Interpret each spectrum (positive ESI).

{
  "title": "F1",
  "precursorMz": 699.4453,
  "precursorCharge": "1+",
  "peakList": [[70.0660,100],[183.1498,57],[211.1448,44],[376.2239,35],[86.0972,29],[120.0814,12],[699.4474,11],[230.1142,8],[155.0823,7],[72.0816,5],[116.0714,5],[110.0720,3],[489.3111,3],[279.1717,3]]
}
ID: Ion C37H59N6O7+, likely [M+H]+ of C37H58N6O7; structure open. tR 703 s.
Peak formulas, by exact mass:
70.0660 = C4H8N+
72.0816 = C4H10N+
86.0972 = C5H12N+
116.0714 = C5H10NO2+
120.0814 = C8H10N+
155.0823 = C7H11N2O2+
183.1498 = C10H19N2O+
211.1448 = C11H19N2O2+
230.1142 = C9H16N3O4+
376.2239 = C20H30N3O4+
699.4474 = precursor

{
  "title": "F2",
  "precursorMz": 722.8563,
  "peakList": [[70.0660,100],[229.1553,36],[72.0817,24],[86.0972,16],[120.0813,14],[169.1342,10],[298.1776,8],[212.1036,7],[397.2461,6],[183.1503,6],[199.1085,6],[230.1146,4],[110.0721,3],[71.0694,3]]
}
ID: Low-mass fragments fit 169.1342 C9H17N2O+, 120.0813 C8H10N+, 86.0972 C5H12N+. Commonly read as 86.0972 (leucine or isoleucine immonium), though other structures fit. No confident formula. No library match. tR 703 s.

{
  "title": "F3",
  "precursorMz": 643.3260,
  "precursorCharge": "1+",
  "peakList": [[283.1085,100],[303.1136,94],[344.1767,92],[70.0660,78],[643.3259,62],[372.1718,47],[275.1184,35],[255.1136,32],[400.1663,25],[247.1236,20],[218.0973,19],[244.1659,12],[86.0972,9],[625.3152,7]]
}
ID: Low-mass fragments fit 86.0972 C5H12N+. No confident formula. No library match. tR 705 s.

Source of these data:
Species: Pseudomonas putida
Instrument: Q Exactive
Preparation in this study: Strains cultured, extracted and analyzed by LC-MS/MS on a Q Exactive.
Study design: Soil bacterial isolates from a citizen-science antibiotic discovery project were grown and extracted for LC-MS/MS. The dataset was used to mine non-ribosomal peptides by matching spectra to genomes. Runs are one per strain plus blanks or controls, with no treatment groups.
Strain: 16YSM-E48
Dataset: Tiny Earth JGI strains Batch 1
MassIVE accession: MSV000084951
